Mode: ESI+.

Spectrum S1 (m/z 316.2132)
84.0815(48) C5H10N+ | 86.0982(10) | 95.0878(7) | 101.0616(18) | 112.0768(43) C6H10NO+ | 130.0870(100) C6H12NO2+ | 132.0801(6) | 144.0796(10) | 153.0713(10) C12H9+ | 159.0932(13) | 172.1055(15) | 199.0711(7) | 207.0800(12) | 223.0791(8) | 227.0706(11) | 255.0649(24) | 314.2055(16) | 316.2137(28) C16H30NO5+ precursor
Call: Ion formula probably C16H30NO5+. Retention 3.2 min.

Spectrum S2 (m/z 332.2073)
100.0767(8) C5H10NO+ | 101.0603(6) C5H9O2+ | 109.1028(5) C8H13+ | 112.0786(4) | 119.0857(4) | 133.1007(5) | 137.0967(23) C9H13O+ | 138.0968(4) | 154.1238(8) C9H16NO+ | 172.1351(5) C9H18NO2+ | 231.0559(4) | 236.1660(19) C14H22NO2+ (loss of C2H8O4) | 237.1679(3) | 249.0651(3) | 254.1788(6) | 272.1864(100) C14H26NO4+ (loss of C2H4O2) | 273.1917(15) | 332.2074(25) C16H30NO6+ precursor
Call: C16H30NO6+; most likely C16H29NO6 as [M+H]+. No structure assigned. Retention 3.1 min.

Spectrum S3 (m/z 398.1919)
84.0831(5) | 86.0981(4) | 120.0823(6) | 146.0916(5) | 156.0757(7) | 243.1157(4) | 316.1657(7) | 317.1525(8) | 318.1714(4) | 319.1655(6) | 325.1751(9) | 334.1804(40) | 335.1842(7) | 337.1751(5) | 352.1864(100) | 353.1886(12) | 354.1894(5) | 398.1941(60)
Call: Precursor loses CH2O2 to 352.1864. Low-mass fragments fit 120.0823 C8H10N+. Formula: undetermined. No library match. Retention 2.7 min.

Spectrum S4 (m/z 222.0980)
84.0439(9) C4H6NO+ | 96.0449(35) C5H6NO+ | 98.0614(13) C5H8NO+ | 118.9225(21) | 126.0554(19) C6H8NO2+ (loss of C2H8O4) | 131.0574(27) | 136.0617(29) C4H10NO4+ (loss of C4H6O2) | 136.9307(37) | 137.0471(100) C7H7NO2+• | 138.0550(44) C7H8NO2+ (loss of CH8O4) | 139.0562(13) | 140.0704(22) C7H10NO2+ (loss of CH6O4) | 144.0672(29) C6H10NO3+ (loss of C2H6O3) | 154.9425(26) | 158.0815(26) C7H12NO3+ (loss of CH2O2 + H2O) | 172.9514(15) | 186.0770(12) C8H12NO4+ (loss of 2 H2O) | 204.0848(9)
Call: Ion formula probably C8H16NO6+. Retention 0.3 min.
Structure candidates for C8H15NO6 [M+H]+, most likely first: N-acetylglucosamine, CC(=O)NC1C(O)OC(CO)C(O)C1O, p=28%; N-Acetyl-D-Mannosamine, CC(=O)NC(C=O)C(O)C(O)C(O)CO, p=12%; 5-amino-1,2,6,7-tetrahydroxyoctane-3,4-dione, CC(O)C(O)C(N)C(=O)C(=O)C(O)CO, p=7%; none of these, p=53%

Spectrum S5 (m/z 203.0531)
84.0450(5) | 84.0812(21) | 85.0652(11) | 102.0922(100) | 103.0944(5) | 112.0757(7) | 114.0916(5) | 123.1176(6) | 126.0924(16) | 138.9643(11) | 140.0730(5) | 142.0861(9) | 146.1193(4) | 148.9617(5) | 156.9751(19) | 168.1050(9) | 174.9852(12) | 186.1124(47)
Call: Reads as inorganic or metal-containing ion. This scan alone may not settle the call. Retention 0.2 min.

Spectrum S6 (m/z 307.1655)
107.0501(15) C7H7O+ | 123.0811(9) C8H11O+ | 126.0922(10) C7H12NO+ | 133.1010(8) C10H13+ | 136.0763(44) C8H10NO+ | 138.0916(35) C8H12NO+ | 145.0641(10) | 147.0467(10) | 164.0721(63) C9H10NO2+ | 166.0873(8) C9H12NO2+ | 191.0861(8) C15H11+ | 209.0975(9) C15H13O+ (loss of CH10N2O3) | 219.0807(13) | 237.0932(9) | 247.0751(100) | 265.0846(12) | 288.1983(8) | 290.2137(9)
Call: Composition C16H23N2O4+; not identified further. This scan alone may not settle the call. Retention 3.5 min.

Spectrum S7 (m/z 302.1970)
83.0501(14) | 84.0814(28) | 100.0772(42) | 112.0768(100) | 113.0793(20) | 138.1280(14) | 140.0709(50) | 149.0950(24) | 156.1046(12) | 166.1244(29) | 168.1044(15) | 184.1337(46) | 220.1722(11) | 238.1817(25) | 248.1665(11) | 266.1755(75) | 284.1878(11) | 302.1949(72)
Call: Precursor loses H2O to 284.1878, 2 H2O to 266.1755, 3 H2O to 248.1665, CH2O2 + H2O to 238.1817. Ranked ion formulas (unconfirmed): C15H28NO5+ (80% of fragment height). Top candidate: [M+H]+ of C15H27NO5. Assuming C15H28NO5+: fragments: 284.1878 C15H26NO4+, 266.1755 C15H24NO3+, 248.1665 C15H22NO2+, 238.1817 C14H24NO2+, 220.1722 C14H22NO+, 184.1337 C10H18NO2+, 166.1244 C10H16NO+, 140.0709 C7H10NO2+, 138.1280 C9H16N+, 112.0768 C6H10NO+, 100.0772 C5H10NO+, 84.0814 C5H10N+, 83.0501 C5H7O+. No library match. Retention 3.0 min.

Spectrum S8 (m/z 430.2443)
81.0715(5) C6H9+ | 99.0448(11) C5H7O2+ | 102.0933(7) | 115.0394(14) C5H7O3+ (piece *C(=O)CCC(=O)OC) | 123.1169(19) C9H15+ | 159.0668(39) C7H11O4+ (piece *CCOC(=O)CCC(=O)OC) | 160.0690(6) | 176.0937(3) | 216.1236(100) C10H18NO4+ | 217.1263(18) | 242.1406(7) C12H20NO4+ | 403.0799(2) | 430.2430(10) C21H36NO8+ precursor
Call: [M+H]+ of C21H35NO8, probably COC(=O)CCC(=O)OCCN1C(C)(C)CC(OC(=O)CCC(=O)OC)CC1(C)C. Retention 3.5 min.
Structure candidates for C21H35NO8 [M+H]+, most likely first: COC(=O)CCC(=O)OCCN1C(C)(C)CC(OC(=O)CCC(=O)OC)CC1(C)C, p=78%; none of these, p=22%

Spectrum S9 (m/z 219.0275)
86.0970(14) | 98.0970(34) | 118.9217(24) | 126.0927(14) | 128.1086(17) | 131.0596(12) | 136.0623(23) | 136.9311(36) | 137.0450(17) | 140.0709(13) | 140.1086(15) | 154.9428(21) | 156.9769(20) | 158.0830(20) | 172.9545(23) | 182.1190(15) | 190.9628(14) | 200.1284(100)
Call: Reads as inorganic or metal-containing ion. This scan alone may not settle the call. Retention 0.3 min.

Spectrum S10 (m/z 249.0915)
120.0811(8) | 174.1276(6) | 178.0774(4) | 193.1020(5) C15H13+ (loss of C2O2) | 202.0781(24) C16H10+• | 203.0855(35) C16H11+ (loss of CH2O2) | 204.0907(6) | 206.0727(6) | 207.0801(7) | 219.0802(7) | 220.0880(4) | 221.0962(26) C16H13O+ (loss of CO) | 222.0997(5) | 231.0811(100) C17H11O+ (loss of H2O) | 232.0851(20) | 235.0761(9) C16H11O2+ (loss of CH2) | 247.0776(5) | 249.0909(25) C17H13O2+ precursor
Call: C17H13O2+; most likely C17H12O2 as [M+H]+. No structure assigned. Retention 3.6 min.
Structure candidates for C17H12O2 [M+H]+, most likely first: 3,3'-spirobi[indene]-4,4'-diol, Oc1cccc2c1C1(C=C2)C=Cc2cccc(O)c21, p=8%; 10,12-dihydrobenzo[b]xanthen-9-one, O=C1C=Cc2cc3c(cc2C1)Cc1ccccc1O3, p=6%; none of these, p=86%

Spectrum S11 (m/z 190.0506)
89.0393(9) C7H5+ | 116.0500(29) C8H6N+ (loss of C2H2O3) | 144.0451(42) C9H6NO+ (loss of CH2O2) | 145.0469(3) | 162.0551(100) C9H8NO2+ (loss of CO) | 163.0590(11)
Call: [M+H]+ of C10H7NO3, probably Kynurenic acid, O=C(O)c1cc(=O)c2ccccc2[nH]1. Class: Quinolines and derivatives. Retention 1.6 min.
Structure candidates for C10H7NO3 [M+H]+, most likely first: Kynurenic acid, O=C(O)c1cc(=O)c2ccccc2[nH]1, p=71%; 8-hydroxy-2-quinolinecarboxylic acid, O=C(O)c1ccc2cccc(O)c2n1, p=5%; none of these, p=24%

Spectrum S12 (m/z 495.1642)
251.0721(5) C16H11O3+ | 353.1170(4) C24H17O3+ | 367.1357(4) C25H19O3+ | 371.1270(6) | 377.1238(4) | 381.1154(4) C25H17O4+ | 385.1447(4) C25H21O4+ | 395.1297(22) C26H19O4+ | 396.1301(6) | 405.1130(5) C27H17O4+ (loss of H10O5) | 413.1381(21) C26H21O5+ (loss of CH6O4) | 414.1393(7) | 423.1237(100) C27H19O5+ (loss of H8O4) | 424.1259(25) | 425.1257(5) | 441.1337(9) C27H21O6+ (loss of 3 H2O) | 442.1324(3) | 459.1452(9) C27H23O7+ (loss of 2 H2O)
Call: Ion formula probably C27H27O9+. Retention 3.9 min.

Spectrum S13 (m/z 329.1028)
107.0506(15) C7H7O+ | 140.0685(12) | 145.0654(10) C10H9O+ | 191.0867(7) C15H11+ | 209.0514(8) | 209.1019(6) | 219.0819(26) C16H11O+ | 221.0934(7) | 227.0596(13) | 237.0921(36) C16H13O2+ (loss of C2H4O4) | 245.0705(21) | 247.0763(100) C17H11O2+ (loss of CH6O4) | 248.0794(16) | 249.0937(8) C17H13O2+ (loss of CH4O4) | 263.0793(9) | 265.0873(52) C17H13O3+ (loss of CH2O2 + H2O) | 267.1018(10) C17H15O3+ (loss of CH2O3) | 312.2538(6)
Call: C18H17O6+; most likely C18H16O6 as [M+H]+. No structure assigned. Retention 3.6 min.

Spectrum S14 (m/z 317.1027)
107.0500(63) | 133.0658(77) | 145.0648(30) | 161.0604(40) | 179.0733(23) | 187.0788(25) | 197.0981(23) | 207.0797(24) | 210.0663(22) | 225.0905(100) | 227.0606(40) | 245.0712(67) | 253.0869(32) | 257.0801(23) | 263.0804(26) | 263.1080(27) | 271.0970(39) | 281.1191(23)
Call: Composition C17H17O6+; not identified further. This scan alone may not settle the call. Retention 3.6 min.

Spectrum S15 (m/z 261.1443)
84.0810(4) | 86.0969(10) C5H12N+ | 87.0331(14) | 98.0977(7) C6H12N+ | 99.0456(3) | 108.0438(3) | 126.0572(4) | 128.1081(9) C7H14NO+ | 131.0580(25) | 140.1084(3) | 144.0665(6) C6H10NO3+ | 154.0506(3) | 164.1062(3) | 182.1178(22) C10H16NO2+ (loss of CH5NO3) | 200.1288(100) C10H18NO3+ (loss of CH3NO2) | 218.1403(5) C10H20NO4+ (loss of HNCO) | 228.1243(15) | 246.1339(11)
Call: Ion formula probably C11H21N2O5+. Retention 0.5 min.

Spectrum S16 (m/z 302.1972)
81.0715(14) C6H9+ | 84.0814(6) C5H10N+ | 95.0867(2) | 101.0240(4) | 102.0922(100) C5H12NO+ | 103.0945(5) | 123.1175(48) C9H15+ | 124.1222(5) | 128.1078(12) C7H14NO+ | 136.0608(3) | 138.0906(4) | 157.0206(2) | 184.1699(2) | 302.1966(25) C15H28NO5+ precursor
Call: [M+H]+ of C15H27NO5; best candidate, uncertain: CC1(C)CC(OC(=O)CCC(=O)O)CC(C)(C)N1CCO. Retention 1.0 min.
Structure candidates for C15H27NO5 [M+H]+, most likely first: CC1(C)CC(OC(=O)CCC(=O)O)CC(C)(C)N1CCO, p=65%; CC1(C)CC(O)CC(C)(C)N1CCOC(=O)CCC(=O)O, p=5%; CCON1C(C)(C)CC(OC(=O)CCC(=O)O)CC1(C)C, p=4%; CC(O)N1C(C)(C)CC(OC(=O)CCC(=O)O)CC1(C)C, p=3%; none of these, p=23%

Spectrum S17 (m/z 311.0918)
107.0500(14) C7H7O+ | 121.0292(3) | 145.0653(7) C10H9O+ | 147.0447(4) | 191.0874(5) C15H11+ | 210.0683(3) | 211.0759(4) C14H11O2+ | 219.0813(16) C16H11O+ (loss of C2H4O4) | 220.0858(2) | 221.0961(5) C16H13O+ (loss of C2H2O4) | 231.0814(4) | 237.0919(12) C16H13O2+ (loss of C2H2O3) | 247.0762(100) C17H11O2+ (loss of CH2O2 + H2O) | 248.0797(18) | 249.0875(5) | 265.0862(13) C17H13O3+ (loss of CH2O2) | 275.0718(5) C18H11O3+ (loss of 2 H2O) | 311.0919(6) C18H15O5+ precursor
Call: C18H15O5+; most likely C18H14O5 as [M+H]+. No structure assigned. Retention 3.5 min.

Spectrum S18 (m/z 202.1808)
81.0703(5) C6H9+ | 84.0451(5) C4H6NO+ | 84.0816(36) C5H10N+ | 85.0656(17) C5H9O+ | 102.0920(100) C5H12NO+ | 112.0763(8) | 114.0913(6) C6H12NO+ (loss of C5H12O) | 120.9532(6) | 123.1167(7) C9H15+ (loss of C2H9NO2) | 126.0928(13) | 138.9647(9) | 140.0720(9) | 142.0867(22) | 156.9751(12) | 168.1027(7) | 174.9850(9) | 186.1130(35) | 202.1807(34) C11H24NO2+ precursor
Call: [M+H]+ of C11H23NO2; best candidate, uncertain: 4-Hydroxy-1-(2-hydroxyethyl)-2,2,6,6-tetramethylpiperidine, CC1(C)CC(O)CC(C)(C)N1CCO. Retention 0.3 min.
Structure candidates for C11H23NO2 [M+H]+, most likely first: 4-Hydroxy-1-(2-hydroxyethyl)-2,2,6,6-tetramethylpiperidine, CC1(C)CC(O)CC(C)(C)N1CCO, p=50%; 1-(2-hydroxyethyl)-2,2,5,5-tetramethylpiperidin-4-ol, CC1(C)CN(CCO)C(C)(C)CC1O, p=3%; none of these, p=47%

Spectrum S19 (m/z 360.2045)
86.0986(7) | 100.0765(9) C5H10NO+ | 101.0614(7) C5H9O2+ | 110.0611(5) C6H8NO+ | 126.0913(5) C7H12NO+ | 128.0715(100) C6H10NO2+ | 129.0744(11) | 141.1037(6) | 156.0660(36) C7H10NO3+ | 156.1023(5) C8H14NO2+ | 157.0733(5) | 166.0898(4) | 174.0758(18) | 201.1241(14) | 202.1290(4) | 263.0722(4) | 302.1965(6) C15H28NO5+ (loss of C2H2O2) | 344.1694(5)
Call: C17H30NO7+; most likely C17H29NO7 as [M+H]+. No structure assigned. Retention 3.1 min.

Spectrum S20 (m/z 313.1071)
107.0501(20) C7H7O+ | 157.0655(22) C11H9O+ | 179.0867(19) C14H11+ | 183.0808(19) C13H11O+ | 193.1036(21) C15H13+ | 195.0802(18) | 197.0973(18) C14H13O+ | 202.0814(18) | 203.0847(30) | 207.0810(100) C15H11O+ | 209.0957(22) | 215.0874(17) C17H11+ (loss of CH6O5) | 221.0968(71) C16H13O+ (loss of C2H4O4) | 225.0898(23) | 231.0810(26) C17H11O+ (loss of CH6O4) | 235.0740(30) | 249.0897(25) | 267.1036(28) C17H15O3+ (loss of CH2O2)
Call: C18H17O5+; most likely C18H16O5 as [M+H]+. No structure assigned. Retention 2.8 min.

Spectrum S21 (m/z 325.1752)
81.0694(5) C6H9+ | 120.0804(7) C8H10N+ | 146.0608(5) C9H8NO+ | 146.0846(6) | 148.0731(5) | 164.0717(16) C9H10NO2+ | 179.1047(5) C6H15N2O4+ | 233.0454(5) | 233.1644(48) | 234.1686(11) | 237.0916(5) | 261.1575(9) | 279.1710(100) C15H23N2O3+ (loss of CH2O2) | 280.1734(21) | 307.1639(11) | 323.1555(5) | 323.2018(8) | 325.1746(22) C16H25N2O5+ precursor
Call: C16H25N2O5+; most likely C16H24N2O5 as [M+H]+. No structure assigned. This scan alone may not settle the call. Retention 3.2 min.

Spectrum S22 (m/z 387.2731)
175.1121(3) | 178.1224(30) | 205.1312(100) C10H18N2NaO+ | 206.1359(13) | 225.0931(3) | 249.0955(3) | 267.1013(6) | 295.0972(7) | 325.0694(6) | 339.0302(9) | 343.0803(7) | 355.0769(3) | 357.0392(4) | 367.0279(4) | 369.0624(4) | 373.0851(4) | 385.0338(3) | 385.2198(6)
Call: Ion formula probably C20H36N4NaO2+. This scan alone may not settle the call. Retention 3.7 min.

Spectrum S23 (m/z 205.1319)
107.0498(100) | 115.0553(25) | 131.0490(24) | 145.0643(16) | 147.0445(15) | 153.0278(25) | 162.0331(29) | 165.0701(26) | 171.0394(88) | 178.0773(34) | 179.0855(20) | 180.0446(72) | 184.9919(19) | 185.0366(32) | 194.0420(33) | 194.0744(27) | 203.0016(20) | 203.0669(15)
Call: Ion formula probably C10H18N2NaO+. This ion alone may not settle the call. Some main peaks are unassigned, so the spectrum may be mixed. Retention 3.7 min.

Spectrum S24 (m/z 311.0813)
92.0504(14) C6H6N+ (piece *c1ccc(N)cc1) | 108.0450(38) C6H6NO+ | 109.0485(3) | 127.0508(4) | 141.0537(4) | 154.0617(11) C6H8N3O2+ (piece *Nc1cc(OC)nc(OC)n1) | 155.0690(6) | 156.0118(36) C6H6NO2S+ (piece *S(=O)(=O)c1ccc(N)cc1) | 156.0772(100) C6H10N3O2+ (piece *Nc1cc(OC)nc(OC)n1) | 157.0145(3) | 157.0800(7) | 173.0589(8) | 218.0235(9) C6H8N3O4S+ (piece *S(=O)(=O)Nc1cc(OC)nc(OC)n1) | 230.0801(5) | 245.1037(11) C12H13N4O2+ (loss of H2O2S) | 311.0816(15) C12H15N4O4S+ precursor
Call: [M+H]+ of C12H14N4O4S, probably Sulfadimethoxine, COc1cc(NS(=O)(=O)c2ccc(N)cc2)nc(OC)n1. Retention 3.9 min.
Structure candidates for C12H14N4O4S [M+H]+, most likely first: Sulfadimethoxine, COc1cc(NS(=O)(=O)c2ccc(N)cc2)nc(OC)n1, p=79%; sulphamoprine, COc1cc(OC)nc(NS(=O)(=O)c2ccc(N)cc2)n1, p=9%; Sulfadoxine, COc1ncnc(NS(=O)(=O)c2ccc(N)cc2)c1OC, p=5%; none of these, p=7%

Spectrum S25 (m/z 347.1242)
213.0622(14) | 229.0956(13) C10H15NO5+• | 231.0788(11) C12H11N2O3+ | 247.0775(13) | 255.0750(29) C11H13NO6+• | 255.1180(14) | 269.0887(15) | 270.1024(10) | 273.0858(10) | 283.1079(33) C16H15N2O3+ (loss of CH2O2 + H2O) | 286.2014(13) | 293.0932(10) C17H13N2O3+ (loss of 3 H2O) | 301.1201(13) C16H17N2O4+ (loss of CH2O2) | 311.1041(83) C17H15N2O4+ (loss of 2 H2O) | 312.1075(21) | 329.1143(100) C17H17N2O5+ (loss of H2O) | 330.1196(16) | 347.1263(22) C17H19N2O6+ precursor
Call: C17H19N2O6+; most likely C17H18N2O6 as [M+H]+. No structure assigned. Retention 3.5 min.
Structure candidates for C17H18N2O6 [M+H]+, most likely first: O=Cc1cc(CCC(=O)O)c(Cc2[nH]c(C=O)cc2CCC(=O)O)[nH]1, p=20%; none of these, p=80%

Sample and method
Source: Rhinoceros unicornis
Instrument: maXis
Study design: Fecal extracts from rhinoceros were analysed by LC-MS/MS before and after fecal microbiota transplant (FMT).
Preparation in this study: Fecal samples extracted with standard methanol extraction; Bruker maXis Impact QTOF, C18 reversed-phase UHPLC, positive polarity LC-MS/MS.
Run details: material: feces; method: maXis C18 UHPLC positive; extract: methanol
Data set: SD Zoo - Rhino FMT - Maxis
Accession: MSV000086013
